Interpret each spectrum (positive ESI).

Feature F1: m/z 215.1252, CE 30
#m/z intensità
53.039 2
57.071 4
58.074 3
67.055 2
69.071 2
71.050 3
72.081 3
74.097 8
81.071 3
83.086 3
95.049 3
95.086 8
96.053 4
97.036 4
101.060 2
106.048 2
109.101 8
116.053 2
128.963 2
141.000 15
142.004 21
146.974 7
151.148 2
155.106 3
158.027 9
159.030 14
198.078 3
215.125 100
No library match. Formula: undetermined. Mass differences fit C2H4O2 to 155.106. RT 6.2 min.

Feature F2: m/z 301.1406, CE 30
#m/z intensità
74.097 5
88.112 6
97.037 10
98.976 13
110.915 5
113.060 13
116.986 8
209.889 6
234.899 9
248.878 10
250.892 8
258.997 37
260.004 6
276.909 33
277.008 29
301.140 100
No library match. Formula: undetermined. Low-mass fragments fit 113.060 C6H9O2+, 88.112 C5H14N+. RT 6.2 min.

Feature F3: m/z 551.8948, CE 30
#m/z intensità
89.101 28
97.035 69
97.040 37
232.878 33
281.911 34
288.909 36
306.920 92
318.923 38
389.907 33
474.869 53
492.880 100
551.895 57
Likely inorganic or metal-containing ion. RT 6.4 min.

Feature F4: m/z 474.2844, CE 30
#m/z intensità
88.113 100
Tentative composition C27H40NO6+. RT 6.7 min.
Chance of each structure for C27H39NO6 [M+H]+: Prednisolamate, CCN(CC)CC(=O)OCC(=O)C1(O)CCC2C3CCC4=CC(=O)C=CC4(C)C3C(O)CC21C 26%; something else 74%

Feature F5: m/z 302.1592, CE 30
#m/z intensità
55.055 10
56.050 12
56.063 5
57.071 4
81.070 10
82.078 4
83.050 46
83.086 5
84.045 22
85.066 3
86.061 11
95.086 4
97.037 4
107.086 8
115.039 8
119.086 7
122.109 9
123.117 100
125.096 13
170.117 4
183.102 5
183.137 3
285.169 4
Assigned ions: 123.117 C9H15+, 83.050 C5H7O+. Tentative composition C14H24NO6+. RT 6.7 min.

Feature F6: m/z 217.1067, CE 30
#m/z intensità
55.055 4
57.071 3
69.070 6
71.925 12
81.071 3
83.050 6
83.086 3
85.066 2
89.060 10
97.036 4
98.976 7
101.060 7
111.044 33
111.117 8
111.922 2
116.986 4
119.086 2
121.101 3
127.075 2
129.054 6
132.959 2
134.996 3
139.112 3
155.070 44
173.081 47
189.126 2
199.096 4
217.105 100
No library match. Formula: undetermined. Low-mass fragments fit 111.117 C8H15+, 111.044 C6H7O2+, 101.060 C5H9O2+, 89.060 C4H9O2+, 83.086 C6H11+, 83.050 C5H7O+, 69.070 C5H9+. Often a marker: 89.060 (polyethylene glycol unit); isomers are possible. The spectrum may be mixed. RT 6.9 min.

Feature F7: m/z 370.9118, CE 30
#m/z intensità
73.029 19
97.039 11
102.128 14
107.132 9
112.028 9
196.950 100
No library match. Formula: undetermined. Low-mass fragments fit 102.128 C6H16N+, 73.029 C3H5O2+. RT 6.9 min.

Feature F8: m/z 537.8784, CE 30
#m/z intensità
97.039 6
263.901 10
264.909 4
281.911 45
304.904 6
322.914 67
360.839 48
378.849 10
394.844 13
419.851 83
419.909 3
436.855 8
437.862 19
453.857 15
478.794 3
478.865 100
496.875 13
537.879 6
Likely inorganic or metal-containing ion. RT 7.0 min.

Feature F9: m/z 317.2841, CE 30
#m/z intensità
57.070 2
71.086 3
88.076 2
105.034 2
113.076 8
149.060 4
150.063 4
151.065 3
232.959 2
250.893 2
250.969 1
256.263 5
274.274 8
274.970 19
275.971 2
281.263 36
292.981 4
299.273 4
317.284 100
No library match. Formula: undetermined. Low-mass fragments fit 88.076 C4H10NO+, 71.086 C5H11+. RT 7.0 min.

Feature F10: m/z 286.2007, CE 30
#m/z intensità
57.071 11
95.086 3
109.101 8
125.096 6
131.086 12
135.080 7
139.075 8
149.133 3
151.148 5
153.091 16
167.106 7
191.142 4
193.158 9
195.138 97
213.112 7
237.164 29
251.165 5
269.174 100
Fragment formulas: 195.138 C12H19O2+, 153.091 C9H13O2+. C15H28NO4+; most likely C15H24O4 as [M+NH4]+. No structure assigned. RT 7.0 min.

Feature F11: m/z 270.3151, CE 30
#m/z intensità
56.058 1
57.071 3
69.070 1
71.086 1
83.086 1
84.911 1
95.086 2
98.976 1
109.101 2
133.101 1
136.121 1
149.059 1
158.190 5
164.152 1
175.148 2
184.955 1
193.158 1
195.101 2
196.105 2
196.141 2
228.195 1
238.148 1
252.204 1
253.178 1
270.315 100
Tentative composition C18H40N+. RT 7.2 min.

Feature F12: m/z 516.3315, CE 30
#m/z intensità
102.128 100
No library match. Ranked ion formulas (unconfirmed): C30H46NO6+, score 0.85. Low-mass fragments fit 102.128 C6H16N+. RT 7.4 min.

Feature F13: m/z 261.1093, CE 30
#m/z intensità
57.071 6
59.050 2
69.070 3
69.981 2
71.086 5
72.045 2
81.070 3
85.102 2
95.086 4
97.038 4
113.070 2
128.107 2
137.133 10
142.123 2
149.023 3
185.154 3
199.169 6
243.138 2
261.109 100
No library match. Formula: undetermined. Low-mass fragments fit 142.123 C8H16NO+, 137.133 C10H17+, 95.086 C7H11+, 85.102 C6H13+, 81.070 C6H9+, 71.086 C5H11+, 69.070 C5H9+, 59.050 C3H7O+. RT 7.5 min.

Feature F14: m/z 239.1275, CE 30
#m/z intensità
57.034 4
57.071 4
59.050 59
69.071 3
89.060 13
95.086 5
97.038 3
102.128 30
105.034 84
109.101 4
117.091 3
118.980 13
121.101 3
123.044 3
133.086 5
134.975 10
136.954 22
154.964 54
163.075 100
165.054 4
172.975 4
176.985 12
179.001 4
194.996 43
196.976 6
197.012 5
Main product ions: 163.075 C10H11O2+, 105.034 C7H5O+, 89.060 C4H9O2+, 59.050 C3H7O+. Tentative composition C13H19O4+. Class: Benzene and substituted derivatives. The spectrum may be mixed. RT 7.5 min.
Chance of each structure for C13H18O4 [M+H]+: 1-(2-hydroxypropoxy)propan-2-yl benzoate, CC(O)COCC(C)OC(=O)c1ccccc1 16%; 1-(1-hydroxypropan-2-yloxy)propan-2-yl benzoate, CC(CO)OCC(C)OC(=O)c1ccccc1 13%; something else 71%

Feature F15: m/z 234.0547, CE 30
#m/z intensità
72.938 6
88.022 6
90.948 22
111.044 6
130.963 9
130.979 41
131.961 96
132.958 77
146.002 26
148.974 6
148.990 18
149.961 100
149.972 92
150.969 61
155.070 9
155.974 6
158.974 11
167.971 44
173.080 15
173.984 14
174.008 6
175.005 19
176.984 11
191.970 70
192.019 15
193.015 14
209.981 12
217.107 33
Probably not a sample metabolite as such: iron adduct ion, FeC8H18O4+. The spectrum may be mixed. RT 7.6 min.

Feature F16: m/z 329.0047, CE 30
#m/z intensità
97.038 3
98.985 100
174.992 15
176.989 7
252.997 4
Tentative composition C9H19Cl3O4P+. Class: Organic phosphoric acids and derivatives. The selected precursor is its M+2 isotope peak. RT 7.6 min.

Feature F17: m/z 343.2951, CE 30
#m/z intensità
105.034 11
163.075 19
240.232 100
Assigned ions: 163.075 C10H11O2+, 105.034 C7H5O+. The ion is C19H39N2O3+. RT 7.6 min.

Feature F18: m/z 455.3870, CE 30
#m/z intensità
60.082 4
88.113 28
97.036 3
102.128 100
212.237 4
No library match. Formula: undetermined. Low-mass fragments fit 102.128 C6H16N+, 88.113 C5H14N+. RT 7.8 min.

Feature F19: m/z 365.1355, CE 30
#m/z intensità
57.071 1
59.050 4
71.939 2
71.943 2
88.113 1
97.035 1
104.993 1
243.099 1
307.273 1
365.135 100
The ion is C20H22NaO5+. This ion alone may not settle the call. RT 7.9 min.

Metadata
Species: Mus musculus
MS platform: Thermo Q Exactive Plus Orbitrap
Study design: Mouse N2A cells lacking Piezo1 were transfected with an empty tdTomato vector (mock), TMEM120A or TMEM120B. Lipid profiles were compared to test whether TMEM120A changes cellular lipid content, which could explain its inhibition of PIEZO2 channels.
Method: positive ionization, reversed phase lipidomics
Strain: N2A Piezo1 knockout cell line
Material: Neuro2A cells
Time: 48 hours after transfection
This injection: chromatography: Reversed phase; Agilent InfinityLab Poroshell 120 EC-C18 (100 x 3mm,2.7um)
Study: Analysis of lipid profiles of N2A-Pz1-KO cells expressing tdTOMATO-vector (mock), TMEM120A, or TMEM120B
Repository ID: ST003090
